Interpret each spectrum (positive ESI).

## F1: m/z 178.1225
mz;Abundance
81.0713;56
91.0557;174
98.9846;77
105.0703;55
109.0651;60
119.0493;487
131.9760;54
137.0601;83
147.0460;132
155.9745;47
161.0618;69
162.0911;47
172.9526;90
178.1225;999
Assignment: Composition C11H16NO+; not identified further. Retention time: 0.6 min.

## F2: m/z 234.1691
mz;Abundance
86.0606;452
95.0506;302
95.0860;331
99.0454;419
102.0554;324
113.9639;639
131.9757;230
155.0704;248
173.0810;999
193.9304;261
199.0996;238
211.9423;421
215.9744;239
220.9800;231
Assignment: Tentative composition C11H24NO4+. This scan alone may not settle the call. Much of the strong signal is not assigned to this ion. Retention time: 0.6 min.

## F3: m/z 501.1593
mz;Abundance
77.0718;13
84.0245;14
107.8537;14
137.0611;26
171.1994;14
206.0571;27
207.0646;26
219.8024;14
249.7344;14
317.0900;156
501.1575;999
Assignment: Tentative composition C20H30NaO13+. This scan alone may not settle the call. Retention time: 0.6 min.

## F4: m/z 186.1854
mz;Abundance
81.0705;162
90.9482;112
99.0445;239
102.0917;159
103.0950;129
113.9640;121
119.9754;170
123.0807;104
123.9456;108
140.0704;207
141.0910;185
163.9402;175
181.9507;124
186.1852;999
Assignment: Composition C11H24NO+; not identified further. This scan alone may not settle the call. Much of the strong signal is not assigned to this ion. Retention time: 0.6 min.

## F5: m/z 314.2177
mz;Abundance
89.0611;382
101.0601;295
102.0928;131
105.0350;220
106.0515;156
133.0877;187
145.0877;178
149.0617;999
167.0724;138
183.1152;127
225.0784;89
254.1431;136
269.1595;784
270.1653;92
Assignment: Tentative composition C13H32NO7+. This spectrum alone may not be enough to confirm it. Retention time: 0.6 min.

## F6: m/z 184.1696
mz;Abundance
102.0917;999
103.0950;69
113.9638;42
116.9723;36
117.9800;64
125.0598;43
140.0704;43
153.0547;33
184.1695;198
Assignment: Likely formula C11H21NO ([M+H]+, ion C11H22NO+). Confidence 0.75. Retention time: 0.6 min.
Peak formulas, by exact mass: 102.0917 = C5H12NO+ loss of C6H10; 184.1695 = precursor

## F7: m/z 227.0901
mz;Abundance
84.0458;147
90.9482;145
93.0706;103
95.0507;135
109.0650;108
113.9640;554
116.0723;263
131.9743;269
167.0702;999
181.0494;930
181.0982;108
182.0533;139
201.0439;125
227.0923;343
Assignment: Tentative composition C11H15O5+. This scan alone may not settle the call. Confidence 0.75. Retention time: 0.6 min.
Peak formulas, by exact mass: 93.0706 = C7H9+; 109.0650 = C7H9O+; 167.0702 = C9H11O3+ loss of C2H4O2; 181.0494 = C9H9O4+ loss of C2H6O; 227.0923 = precursor

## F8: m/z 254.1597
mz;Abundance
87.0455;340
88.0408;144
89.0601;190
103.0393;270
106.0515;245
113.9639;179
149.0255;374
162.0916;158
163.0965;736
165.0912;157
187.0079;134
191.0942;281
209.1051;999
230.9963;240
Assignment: Composition C10H24NO6+; not identified further. This scan alone may not settle the call. Much of the strong signal is not assigned to this ion. Retention time: 0.7 min.

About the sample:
Source given for the study: environmental samples
Instrument: Q Exactive
Study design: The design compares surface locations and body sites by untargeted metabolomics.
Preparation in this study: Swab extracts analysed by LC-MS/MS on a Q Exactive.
Sample metadata: material: car surface swab
Project: MS Human habitat Group 3
